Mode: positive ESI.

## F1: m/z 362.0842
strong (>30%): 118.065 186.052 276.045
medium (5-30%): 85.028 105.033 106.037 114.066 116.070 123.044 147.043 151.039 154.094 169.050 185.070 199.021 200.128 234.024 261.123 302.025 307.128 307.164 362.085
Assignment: C15H17NNaO8+; most likely C15H17NO8 as [M+Na]+. No structure assigned. Confidence 0.76. Retention 1.4 min.
Assigned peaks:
- 85.028 = C4H5O2+
- 105.033 = C7H5O+
- 116.070 = C5H10NO2+
- 118.065 = C8H8N+
- 123.044 = C7H7O2+
- 147.043 = C9H7O2+
- 151.039 = C8H7O3+
- 169.050 = C8H9O4+
- 186.052 = C9H9NNaO2+
- 199.021 = C6H8NaO6+
- 234.024 = C7H8NO8+
- 362.085 = C15H17NNaO8+ (precursor)

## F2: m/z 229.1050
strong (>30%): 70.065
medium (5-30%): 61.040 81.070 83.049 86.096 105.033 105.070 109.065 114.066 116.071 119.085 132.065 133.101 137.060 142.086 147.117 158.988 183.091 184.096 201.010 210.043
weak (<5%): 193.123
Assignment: Fragments with one fitting formula: 119.085 C9H11+, 105.070 C8H9+, 86.096 C5H12N+, 70.065 C4H8N+. Often a marker: 70.065 (proline immonium); isomers are possible. No confident formula. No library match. Retention 1.4 min.

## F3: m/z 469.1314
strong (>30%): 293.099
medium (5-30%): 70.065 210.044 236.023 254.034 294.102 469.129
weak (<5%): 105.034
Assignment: Mass differences fit C6H8O6 to 293.099. Fragments with one fitting formula: 70.065 C4H8N+. No confident formula. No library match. Retention 1.4 min.

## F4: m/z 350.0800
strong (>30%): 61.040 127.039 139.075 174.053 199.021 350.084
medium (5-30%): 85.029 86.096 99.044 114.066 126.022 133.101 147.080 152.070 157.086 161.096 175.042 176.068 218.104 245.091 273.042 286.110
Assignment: Ranked ion formulas (unconfirmed): C15H16N3O5S+ (score 0.81, explains 97%). Top candidate: [M+H]+ of C15H15N3O5S. Under C15H16N3O5S+: peaks explained: 245.091 C13H13N2O3+, 199.021 C12H7OS+, 175.042 C7H11O3S+, 161.096 C11H13O+, 152.070 C8H10NO2+, 147.080 C10H11O+, 139.075 C8H11O2+, 133.101 C10H13+, 127.039 C6H7O3+, 126.022 C2H8NO3S+, 114.066 C4H8N3O+, 99.044 C5H7O2+, 85.029 C4H5O2+. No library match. Retention 1.4 min.

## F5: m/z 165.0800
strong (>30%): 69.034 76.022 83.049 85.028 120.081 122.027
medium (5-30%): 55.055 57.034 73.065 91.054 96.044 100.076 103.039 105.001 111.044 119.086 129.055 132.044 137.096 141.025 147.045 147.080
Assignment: Fragments with one fitting formula: 120.081 C8H10N+, 119.086 C9H11+, 111.044 C6H7O2+, 100.076 C5H10NO+, 96.044 C5H6NO+, 91.054 C7H7+, 73.065 C4H9O+, 57.034 C3H5O+, 55.055 C4H7+. Often a marker: 120.081 (phenylalanine immonium); isomers are possible. No confident formula. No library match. Retention 1.4 min.

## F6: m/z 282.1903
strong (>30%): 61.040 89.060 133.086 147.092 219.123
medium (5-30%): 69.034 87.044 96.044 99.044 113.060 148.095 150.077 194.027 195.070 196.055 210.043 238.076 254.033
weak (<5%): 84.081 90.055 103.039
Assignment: Ion formula probably C12H28NO6+. This ion alone may not settle the call. Retention 1.4 min.

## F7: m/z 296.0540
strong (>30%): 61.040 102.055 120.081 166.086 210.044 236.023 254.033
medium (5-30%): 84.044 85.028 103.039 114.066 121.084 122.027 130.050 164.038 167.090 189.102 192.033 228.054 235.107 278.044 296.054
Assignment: Reads as metal adduct ion. Confidence 0.50. Retention 1.4 min.

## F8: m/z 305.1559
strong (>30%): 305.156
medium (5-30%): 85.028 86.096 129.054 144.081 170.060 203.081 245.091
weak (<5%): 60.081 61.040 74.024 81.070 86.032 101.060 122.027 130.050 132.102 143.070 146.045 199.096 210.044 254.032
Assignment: Fragments with one fitting formula: 86.096 C5H12N+, 85.028 C4H5O2+, 81.070 C6H9+, 74.024 C2H4NO2+, 60.081 C3H10N+. Often a marker: 86.096 (leucine or isoleucine immonium), 85.028 (the acylcarnitine marker); isomers are possible. No confident formula. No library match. Retention 1.4 min.

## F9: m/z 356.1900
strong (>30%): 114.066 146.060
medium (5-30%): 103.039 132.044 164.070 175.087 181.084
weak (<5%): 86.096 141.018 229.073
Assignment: Ion formula probably C14H30NO9+. This scan alone may not settle the call. Retention 1.4 min.

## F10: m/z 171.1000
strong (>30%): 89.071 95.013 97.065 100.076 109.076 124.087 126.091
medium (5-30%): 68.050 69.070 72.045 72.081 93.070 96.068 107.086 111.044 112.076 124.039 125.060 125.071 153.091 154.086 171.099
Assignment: Mass differences fit H2O to 153.091, C2H6O to 125.060, C2H5NO2 to 96.068. Fragments with one fitting formula: 124.087 C6H10N3+, 111.044 C6H7O2+, 109.076 C6H9N2+, 107.086 C8H11+, 97.065 C6H9O+, 93.070 C7H9+, 69.070 C5H9+. No confident formula. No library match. Retention 1.4 min.

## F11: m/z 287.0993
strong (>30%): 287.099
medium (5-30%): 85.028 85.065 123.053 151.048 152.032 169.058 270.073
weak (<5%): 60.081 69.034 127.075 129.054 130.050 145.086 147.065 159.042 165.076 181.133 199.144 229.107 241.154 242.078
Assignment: Tentatively Phenylacetylglutamine, NC(=O)CCC(NC(=O)Cc1ccccc1)C(=O)O (C13H16N2O4, [M+Na]+). Class: Carboxylic acids and derivatives. Confidence 0.64. Retention 1.5 min.
Assigned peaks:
- 60.081 = C3H10N+
- 69.034 = C4H5O+
- 85.028 = C4H5O2+
- 85.065 = C5H9O+
- 123.053 = C4H8N2NaO+
- 127.075 = C7H11O2+
- 129.054 = C6H9O3+
- 130.050 = C5H8NO3+
- 145.086 = C7H13O3+
- 147.065 = C6H11O4+
- 151.048 = C5H8N2NaO2+
- 152.032 = C5H7NNaO3+
- 159.042 = C8H8NaO2+
- 169.058 = C5H10N2NaO3+
- 229.107 = C12H16NNaO2+•
- 242.078 = C12H13NNaO3+ (loss of CH3NO)
- 270.073 = C13H13NNaO4+ (loss of NH3)
- 287.099 = C13H16N2NaO4+ (precursor)
Chance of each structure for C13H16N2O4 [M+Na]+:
- Phenylacetylglutamine, NC(=O)CCC(NC(=O)Cc1ccccc1)C(=O)O (64%)
- none of these (36%)

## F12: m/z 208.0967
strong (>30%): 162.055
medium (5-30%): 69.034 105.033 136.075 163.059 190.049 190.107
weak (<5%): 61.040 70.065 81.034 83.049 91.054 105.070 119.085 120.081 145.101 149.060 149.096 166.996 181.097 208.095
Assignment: C11H14NO3+; most likely C11H13NO3 as [M+H]+. No structure assigned. Confidence 0.85. Retention 1.5 min.
Assigned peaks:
- 69.034 = C4H5O+
- 81.034 = C5H5O+
- 83.049 = C5H7O+
- 91.054 = C7H7+
- 105.033 = C7H5O+
- 136.075 = C8H10NO+ (loss of C3H4O2)
- 162.055 = C9H8NO2+ (loss of C2H6O)
- 208.095 = C11H14NO3+ (precursor)
Chance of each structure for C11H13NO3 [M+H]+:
- N-acetylphenylalanine, CC(=O)NC(Cc1ccccc1)C(=O)O (46%)
- none of these (54%)

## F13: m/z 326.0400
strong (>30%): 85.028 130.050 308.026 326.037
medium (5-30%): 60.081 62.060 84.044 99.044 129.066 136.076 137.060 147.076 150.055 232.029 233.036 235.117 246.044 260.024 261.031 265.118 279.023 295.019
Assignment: Fragments with one fitting formula: 147.076 C5H11N2O3+, 130.050 C5H8NO3+, 129.066 C5H9N2O2+, 85.028 C4H5O2+, 84.044 C4H6NO+, 62.060 C2H8NO+, 60.081 C3H10N+. Often a marker: 85.028 (the acylcarnitine marker); isomers are possible. No confident formula. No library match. Retention 1.5 min.

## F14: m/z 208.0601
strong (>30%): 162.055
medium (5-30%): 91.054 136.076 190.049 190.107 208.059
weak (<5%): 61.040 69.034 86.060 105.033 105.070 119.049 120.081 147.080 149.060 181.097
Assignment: C10H10NO4+; most likely C10H9NO4 as [M+H]+. No structure assigned. This scan alone may not settle the call. Confidence 0.75. Retention 1.5 min.
Assigned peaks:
- 69.034 = C4H5O+
- 91.054 = C7H7+
- 105.070 = C8H9+
- 120.081 = C8H10N+ (loss of C2O4)
- 136.076 = C8H10NO+ (loss of C2O3)
- 162.055 = C9H8NO2+ (loss of CH2O2)
- 190.049 = C10H8NO3+ (loss of H2O)
- 208.059 = C10H10NO4+ (precursor)

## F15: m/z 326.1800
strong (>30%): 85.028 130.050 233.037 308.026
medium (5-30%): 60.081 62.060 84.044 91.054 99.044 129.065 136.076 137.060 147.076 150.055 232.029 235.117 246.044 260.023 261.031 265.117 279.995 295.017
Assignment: Mass differences fit C3H9NO2 to 235.117. Fragments with one fitting formula: 147.076 C5H11N2O3+, 136.076 C8H10NO+, 130.050 C5H8NO3+, 129.065 C5H9N2O2+, 91.054 C7H7+, 85.028 C4H5O2+, 84.044 C4H6NO+, 62.060 C2H8NO+, 60.081 C3H10N+. Often a marker: 136.076 (tyrosine immonium), 85.028 (the acylcarnitine marker); isomers are possible. No confident formula. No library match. Retention 1.5 min.

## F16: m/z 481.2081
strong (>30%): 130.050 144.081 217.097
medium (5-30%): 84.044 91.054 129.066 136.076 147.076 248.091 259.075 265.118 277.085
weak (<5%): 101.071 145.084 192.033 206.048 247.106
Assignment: Fragments with one fitting formula: 147.076 C5H11N2O3+, 144.081 C10H10N+, 130.050 C5H8NO3+, 129.066 C5H9N2O2+, 91.054 C7H7+, 84.044 C4H6NO+. No confident formula. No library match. Retention 1.5 min.

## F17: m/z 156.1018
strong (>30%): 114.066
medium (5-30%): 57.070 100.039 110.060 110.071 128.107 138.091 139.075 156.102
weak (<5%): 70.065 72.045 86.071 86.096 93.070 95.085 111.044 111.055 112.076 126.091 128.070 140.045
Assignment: The ion is C8H14NO2+. Retention 1.5 min.

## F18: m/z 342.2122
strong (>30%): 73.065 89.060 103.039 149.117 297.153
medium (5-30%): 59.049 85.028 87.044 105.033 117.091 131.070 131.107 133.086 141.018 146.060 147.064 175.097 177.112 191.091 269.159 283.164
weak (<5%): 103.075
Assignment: C14H32NO8+; most likely C14H28O8 as [M+NH4]+. No structure assigned. This scan alone may not settle the call. Confidence 0.82. Retention 1.5 min.
Assigned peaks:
- 59.049 = C3H7O+
- 73.065 = C4H9O+
- 85.028 = C4H5O2+
- 87.044 = C4H7O2+
- 89.060 = C4H9O2+
- 103.039 = C4H7O3+
- 103.075 = C5H11O2+
- 105.033 = C7H5O+
- 117.091 = C6H13O2+
- 131.070 = C6H11O3+
- 131.107 = C7H15O2+
- 133.086 = C6H13O3+
- 141.018 = C6H5O4+
- 147.064 = C6H11O4+
- 149.117 = C7H17O3+
- 175.097 = C8H15O4+
- 177.112 = C8H17O4+
- 269.159 = C11H25O7+ (loss of C3H7NO)
- 297.153 = C12H25O8+ (loss of C2H7N)
Chance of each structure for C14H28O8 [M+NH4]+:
- CCOC(=O)COCCOCCOCCOCCOCCO (34%)
- none of these (66%)

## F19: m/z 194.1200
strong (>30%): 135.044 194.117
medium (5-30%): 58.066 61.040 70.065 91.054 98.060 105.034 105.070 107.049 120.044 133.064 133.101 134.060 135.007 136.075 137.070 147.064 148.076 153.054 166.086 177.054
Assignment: Fragments with one fitting formula: 58.066 C3H8N+. No confident formula. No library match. Retention 1.5 min.

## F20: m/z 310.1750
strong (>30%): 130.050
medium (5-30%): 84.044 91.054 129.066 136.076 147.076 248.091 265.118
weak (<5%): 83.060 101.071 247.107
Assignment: Ion formula probably C15H24N3O4+. Class: Carboxylic acids and derivatives. Confidence 0.89. Retention 1.5 min.
Assigned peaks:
- 84.044 = C4H6NO+
- 91.054 = C7H7+
- 129.066 = C5H9N2O2+
- 130.050 = C5H8NO3+
- 136.076 = C8H10NO+
- 147.076 = C5H11N2O3+
- 247.107 = C13H15N2O3+ (loss of C2H9NO)
- 265.118 = C13H17N2O4+ (loss of C2H7N)

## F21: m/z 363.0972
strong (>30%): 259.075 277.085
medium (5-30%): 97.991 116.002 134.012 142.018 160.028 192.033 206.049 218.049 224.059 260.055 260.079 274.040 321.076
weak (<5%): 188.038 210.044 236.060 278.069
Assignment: Reads as calcium adduct ion (CaC14H19N4O5+). Confidence 0.53. Retention 1.5 min.

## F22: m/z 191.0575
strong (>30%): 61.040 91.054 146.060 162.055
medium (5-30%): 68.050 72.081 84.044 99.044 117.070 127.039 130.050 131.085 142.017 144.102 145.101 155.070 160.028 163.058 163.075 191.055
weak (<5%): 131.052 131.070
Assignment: Fragments with one fitting formula: 117.070 C9H9+, 99.044 C5H7O2+, 84.044 C4H6NO+, 72.081 C4H10N+, 68.050 C4H6N+. No confident formula. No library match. Retention 1.5 min.

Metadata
Source: Homo sapiens
Instrument: Q Exactive
Study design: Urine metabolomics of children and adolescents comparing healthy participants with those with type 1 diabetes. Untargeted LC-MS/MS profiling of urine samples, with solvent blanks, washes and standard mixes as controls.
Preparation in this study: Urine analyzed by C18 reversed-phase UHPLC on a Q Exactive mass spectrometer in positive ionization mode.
Sample: method: C18 RP-UHPLC positive mode, Q Exactive; material: urine; clinical group: type 1 diabetes
Dataset: SEED Grants - - Urine
Keywords: GNPS, Urine, SEED Grants, Metabolomics
